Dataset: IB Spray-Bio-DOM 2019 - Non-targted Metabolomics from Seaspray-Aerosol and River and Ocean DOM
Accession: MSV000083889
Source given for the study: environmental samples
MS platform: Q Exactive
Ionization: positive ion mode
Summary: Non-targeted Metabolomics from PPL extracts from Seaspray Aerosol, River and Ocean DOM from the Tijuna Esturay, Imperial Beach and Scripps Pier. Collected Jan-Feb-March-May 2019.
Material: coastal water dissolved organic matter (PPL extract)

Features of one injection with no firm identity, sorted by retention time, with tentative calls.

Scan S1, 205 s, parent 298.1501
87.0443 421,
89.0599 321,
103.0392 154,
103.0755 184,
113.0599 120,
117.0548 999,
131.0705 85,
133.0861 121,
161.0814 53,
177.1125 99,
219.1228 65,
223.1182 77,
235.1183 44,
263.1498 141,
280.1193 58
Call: Tentatively COC(=O)COCCOCCOCCOCC(=O)O (C11H20O8, [M+NH4]+). Class: Carboxylic acids and derivatives.
Fragment ions: m/z 87.0443 C4H7O2+; m/z 89.0599 C4H9O2+; m/z 103.0392 C4H7O3+ (C7H17NO5 lost); m/z 103.0755 C5H11O2+ (C6H13NO6 lost); m/z 113.0599 C6H9O2+ (C5H15NO6 lost); m/z 117.0548 C5H9O3+ (C6H15NO5 lost); m/z 131.0705 C6H11O3+ (C5H13NO5 lost); m/z 133.0861 C6H13O3+ (C5H11NO5 lost); m/z 161.0814 C7H13O4+ (C4H11NO4 lost); m/z 177.1125 C8H17O4+ (C3H7NO4 lost); m/z 219.1228 C10H19O5+ (CH5NO3 lost); m/z 223.1182 C9H19O6+ (C2H5NO2 lost); m/z 235.1183 C10H19O6+ (CH5NO2 lost)
Possible structures for C11H20O8 [M+NH4]+ (probability): COC(=O)COCCOCCOCCOCC(=O)O: 0.53; something else: 0.47

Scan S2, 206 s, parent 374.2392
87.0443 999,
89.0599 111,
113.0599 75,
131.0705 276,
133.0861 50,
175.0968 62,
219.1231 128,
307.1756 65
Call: Ion formula probably C15H36NO9+.
Fragment ions: m/z 87.0443 C4H7O2+; m/z 89.0599 C4H9O2+; m/z 113.0599 C6H9O2+; m/z 131.0705 C6H11O3+; m/z 133.0861 C6H13O3+; m/z 175.0968 C8H15O4+ (C7H21NO5 lost); m/z 307.1756 C14H27O7+ (CH9NO2 lost)
Possible structures for C15H32O9 [M+NH4]+ (probability): COC(O)COCCOCCOCCOCCOCCOCCO: 0.41; something else: 0.59

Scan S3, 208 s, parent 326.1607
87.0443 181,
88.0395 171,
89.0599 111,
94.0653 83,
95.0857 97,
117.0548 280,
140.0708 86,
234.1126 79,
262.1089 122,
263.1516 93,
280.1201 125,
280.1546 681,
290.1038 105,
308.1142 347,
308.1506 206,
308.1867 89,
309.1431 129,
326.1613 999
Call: Likely formula C16H23NO6 ([M+H]+, ion C16H24NO6+).
Fragment ions: m/z 87.0443 C4H7O2+; m/z 88.0395 C3H6NO2+; m/z 89.0599 C4H9O2+; m/z 94.0653 C6H8N+; m/z 95.0857 C7H11+; m/z 117.0548 C5H9O3+; m/z 140.0708 C7H10NO2+ (C9H14O4 lost); m/z 234.1126 C13H16NO3+ (C3H8O3 lost); m/z 263.1516 C15H21NO3+•; m/z 280.1546 C15H22NO4+ (CH2O2 lost); m/z 308.1506 C16H22NO5+ (H2O lost); m/z 326.1613 C16H24NO6+ precursor

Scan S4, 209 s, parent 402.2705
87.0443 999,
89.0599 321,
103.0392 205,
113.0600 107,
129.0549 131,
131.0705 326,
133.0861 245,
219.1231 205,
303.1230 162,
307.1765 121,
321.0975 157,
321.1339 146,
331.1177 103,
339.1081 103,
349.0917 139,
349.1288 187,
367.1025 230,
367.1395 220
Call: Tentatively COCCOCCOCCOCCOCCOCCOCCOCCO (C17H36O9, [M+NH4]+). This scan alone may not settle the call.
Fragment ions: m/z 87.0443 C4H7O2+; m/z 89.0599 C4H9O2+; m/z 103.0392 C4H7O3+; m/z 113.0600 C6H9O2+; m/z 129.0549 C6H9O3+; m/z 131.0705 C6H11O3+; m/z 133.0861 C6H13O3+; m/z 219.1231 C10H19O5+ (C7H21NO4 lost); m/z 307.1765 C14H27O7+ (C3H13NO2 lost)
Possible structures for C17H36O9 [M+NH4]+ (probability): COCCOCCOCCOCCOCCOCCOCCOCCO: 0.51; something else: 0.49

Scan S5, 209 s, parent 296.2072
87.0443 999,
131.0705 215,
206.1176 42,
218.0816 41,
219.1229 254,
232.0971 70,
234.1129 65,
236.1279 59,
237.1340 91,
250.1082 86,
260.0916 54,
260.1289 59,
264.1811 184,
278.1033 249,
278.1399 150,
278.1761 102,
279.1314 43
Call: Ion formula probably C13H30NO6+.
Fragment ions: m/z 87.0443 C4H7O2+; m/z 131.0705 C6H11O3+ (C7H19NO3 lost); m/z 219.1229 C10H19O5+ (C3H11NO lost); m/z 237.1340 C10H21O6+ (C3H9N lost); m/z 264.1811 C12H26NO5+ (CH4O lost)

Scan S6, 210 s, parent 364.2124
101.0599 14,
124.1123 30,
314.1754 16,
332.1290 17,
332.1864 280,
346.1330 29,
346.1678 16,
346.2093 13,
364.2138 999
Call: Likely formula C20H29NO5 ([M+H]+, ion C20H30NO5+).
Fragment ions: m/z 101.0599 C5H9O2+; m/z 124.1123 C8H14N+; m/z 314.1754 C19H24NO3+ (CH6O2 lost); m/z 332.1864 C19H26NO4+ (CH4O lost); m/z 364.2138 C20H30NO5+ precursor

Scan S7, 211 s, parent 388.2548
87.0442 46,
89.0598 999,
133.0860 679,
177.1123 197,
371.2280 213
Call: Tentatively Octaethylene glycol, OCCOCCOCCOCCOCCOCCOCCOCCO (C16H34O9, [M+NH4]+). Class: Organooxygen compounds.
Fragment ions: m/z 87.0442 C4H7O2+; m/z 89.0598 C4H9O2+; m/z 133.0860 C6H13O3+; m/z 177.1123 C8H17O4+; m/z 371.2280 C16H35O9+ (NH3 lost)
Possible structures for C16H34O9 [M+NH4]+ (probability): Octaethylene glycol, OCCOCCOCCOCCOCCOCCOCCOCCO: 0.59; something else: 0.41

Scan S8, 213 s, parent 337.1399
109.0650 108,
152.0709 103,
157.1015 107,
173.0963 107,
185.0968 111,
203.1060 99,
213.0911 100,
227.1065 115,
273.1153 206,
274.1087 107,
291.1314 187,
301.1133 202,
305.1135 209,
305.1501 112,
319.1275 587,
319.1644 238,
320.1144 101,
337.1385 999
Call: Ion formula C16H21N2O6+; adduct and structure open.
Fragment ions: m/z 109.0650 C7H9O+; m/z 152.0709 C8H10NO2+ (C8H11NO4 lost); m/z 157.1015 C12H13+ (C4H8N2O6 lost); m/z 173.0963 C12H13O+ (C4H8N2O5 lost); m/z 185.0968 C13H13O+ (C3H8N2O5 lost); m/z 213.0911 C14H13O2+ (C2H8N2O4 lost); m/z 227.1065 C15H15O2+ (CH6N2O4 lost); m/z 274.1087 C15H16NO4+ (CH5NO2 lost); m/z 305.1135 C15H17N2O5+ (CH4O lost); m/z 320.1144 C16H18NO6+ (NH3 lost); m/z 337.1385 C16H21N2O6+ precursor
